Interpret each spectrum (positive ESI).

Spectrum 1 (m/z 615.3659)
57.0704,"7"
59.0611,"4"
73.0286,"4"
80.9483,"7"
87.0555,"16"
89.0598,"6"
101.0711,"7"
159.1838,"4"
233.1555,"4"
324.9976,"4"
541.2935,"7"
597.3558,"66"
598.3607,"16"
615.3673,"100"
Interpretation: Mass differences fit H2O to 597.3558. By mass alone: 101.0711 C4H9N2O+, 89.0598 C4H9O2+, 87.0555 C3H7N2O+, 73.0286 C3H5O2+, 59.0611 C2H7N2+, 57.0704 C4H9+. Formula candidates: C34H51N2O8+ (84% of fragment height). RT 5.5 min.

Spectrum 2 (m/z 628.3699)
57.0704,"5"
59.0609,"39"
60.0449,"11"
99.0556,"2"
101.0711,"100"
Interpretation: Ion formula probably C32H54NO11+. This scan alone may not settle the call. Some main peaks are unassigned, so the spectrum may be mixed. RT 5.5 min.

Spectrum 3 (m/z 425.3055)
57.0704,"100" C4H9+
80.9481,"8"
267.1726,"3"
283.1679,"6" C12H28O5P+
284.8147,"3"
285.1846,"3"
313.1772,"3"
339.2323,"8"
341.2470,"3"
343.2643,"6"
369.2033,"3"
369.2444,"5"
385.2740,"19" C18H42O6P+
Interpretation: Ion formula probably C21H46O6P+. This scan alone may not settle the call. Estimated probability 0.75. RT 5.6 min.
Ranked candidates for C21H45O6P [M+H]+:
- CCCCCCCCCCCCCCCCCOCC(O)COP(=O)(O)OC (in silico), p=11%
- other, p=89%

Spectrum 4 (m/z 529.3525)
57.0704,"52" C4H9+
59.0609,"18"
60.0449,"5"
101.0711,"60"
287.2005,"4" C19H27O2+
329.2122,"3"
343.2635,"60" C23H35O2+
344.2665,"7"
385.2743,"100" C25H37O3+
386.2770,"12"
489.2979,"21"
Interpretation: Likely formula C32H48O6 ([M+H]+, ion C32H49O6+). This ion alone may not settle the call. Estimated probability 0.89. RT 5.6 min.

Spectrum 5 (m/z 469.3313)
57.0704,"69" C4H9+
385.2743,"100" C25H37O3+
386.2775,"12"
Interpretation: Likely formula C30H44O4 ([M+H]+, ion C30H45O4+). Estimated probability 0.74. RT 5.6 min.

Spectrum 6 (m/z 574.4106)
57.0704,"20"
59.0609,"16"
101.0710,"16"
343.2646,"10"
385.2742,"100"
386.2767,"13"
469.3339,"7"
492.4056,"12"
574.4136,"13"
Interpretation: By mass alone: 101.0710 C4H9N2O+, 59.0609 C2H7N2+, 57.0704 C4H9+. RT 5.6 min.

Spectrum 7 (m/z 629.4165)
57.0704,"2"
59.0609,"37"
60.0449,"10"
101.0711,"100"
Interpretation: By mass alone: 101.0711 C4H9N2O+, 60.0449 C2H6NO+, 59.0609 C2H7N2+. Formula candidates: C36H57N2O7+ (94% of fragment height). RT 5.6 min.

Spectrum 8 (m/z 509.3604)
57.0704,"69" C4H9+
80.9483,"4"
89.0599,"10"
133.0868,"6"
163.0762,"17" C10H11O2+
219.1391,"18" C14H19O2+
233.1540,"19" C15H21O2+
233.1663,"4"
233.1901,"100" C16H25O+
277.1772,"44" C15H26NaO3+
379.2301,"5"
419.2579,"12"
437.2699,"4"
509.3555,"20" C31H50NaO4+ precursor
Interpretation: Ion formula probably C31H50NaO4+. This ion alone may not settle the call. Estimated probability 0.52. RT 5.6 min.

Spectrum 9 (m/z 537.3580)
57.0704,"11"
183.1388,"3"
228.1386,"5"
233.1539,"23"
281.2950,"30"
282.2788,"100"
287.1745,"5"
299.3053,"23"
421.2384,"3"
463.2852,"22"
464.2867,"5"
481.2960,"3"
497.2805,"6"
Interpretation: By mass alone: 57.0704 C4H9+. Formula candidates: C26H53N2O7S+ (88% of fragment height). RT 5.6 min.

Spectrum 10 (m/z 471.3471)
57.0704,"100" C4H9+
139.1119,"22" C9H15O+
167.1070,"51" C10H15O2+
191.1069,"15" C12H15O2+
229.1588,"7" C16H21O+
247.1694,"11" C16H23O2+
248.1770,"20" C16H24O2+•
257.1535,"9" C17H21O2+
285.2212,"16" C20H29O+
304.2393,"61" C20H32O2+•
313.2161,"15" C21H29O2+
341.2842,"11" C24H37O+
369.2792,"10" C25H37O2+
386.2768,"7"
Interpretation: Likely formula C30H46O4 ([M+H]+, ion C30H47O4+). Estimated probability 0.85. RT 5.6 min.

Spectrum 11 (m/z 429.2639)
57.0704,"19" C4H9+
257.1175,"5" C16H17O3+
281.1530,"29" C19H21O2+
310.2291,"7"
313.1794,"45" C20H25O3+
337.2161,"9" C23H29O2+
341.1751,"32" C21H25O4+
342.1782,"5"
355.1909,"31" C22H27O4+
373.2014,"100" C22H29O5+
374.2046,"11"
397.2378,"61" C25H33O4+
398.2407,"10"
429.2637,"43" C26H37O5+ precursor
Interpretation: Likely formula C26H36O5 ([M+H]+, ion C26H37O5+). Estimated probability 0.88. RT 5.6 min.

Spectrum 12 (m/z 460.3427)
57.0704,"100" C4H9+
80.9482,"13"
82.9452,"5"
191.1420,"4"
219.1746,"3"
233.1555,"3"
283.1689,"4"
313.1794,"3"
339.2320,"18"
341.2502,"3"
369.2429,"16"
397.3126,"4"
425.3043,"36" C28H41O3+
426.3106,"8"
Interpretation: Likely formula C28H42O4 ([M+NH4]+, ion C28H46NO4+). Estimated probability 0.86. RT 5.5 min.

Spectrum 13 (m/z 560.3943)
57.0704,"20" C4H9+
304.2390,"2"
331.1915,"5" C20H27O4+
343.2650,"10" C23H35O2+
385.2744,"100" C25H37O3+
386.2770,"18"
469.3315,"7" C30H45O4+
519.2629,"6"
560.3918,"5" C33H54NO6+ precursor
Interpretation: Likely formula C33H50O6 ([M+NH4]+, ion C33H54NO6+). This scan alone may not settle the call. Estimated probability 0.85. RT 5.6 min.

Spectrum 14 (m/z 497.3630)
57.0703,"33" C4H9+
89.0599,"5"
139.1120,"9" C9H15O+
167.1070,"10" C10H15O2+
177.1282,"5" C12H17O+
231.1747,"42" C16H23O+
233.1539,"21" C15H21O2+
233.1906,"19" C16H25O+
249.1848,"61" C16H25O2+
385.1529,"10"
397.2750,"4" C26H37O3+
409.3106,"4" C28H41O2+
441.2166,"100"
442.2179,"17"
Interpretation: Composition C32H49O4+; not identified further. Estimated probability 0.94. RT 5.6 min.

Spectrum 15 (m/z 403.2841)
57.0704,"40" C4H9+
171.1380,"4"
175.0755,"10" C11H11O2+
185.0815,"2"
231.1386,"10" C15H19O2+
245.1175,"4" C15H17O3+
287.1999,"26" C19H27O2+
343.2637,"100" C23H35O2+
344.2675,"15"
Interpretation: Ion formula probably C25H39O4+. Estimated probability 0.80. RT 5.6 min.

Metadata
Source given for the study: environmental samples
Acquired on: Q Exactive
Preparation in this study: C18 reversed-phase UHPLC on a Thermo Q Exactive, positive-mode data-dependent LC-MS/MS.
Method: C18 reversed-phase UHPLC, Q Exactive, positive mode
Title: EMP 500 Metabolomics
Accession: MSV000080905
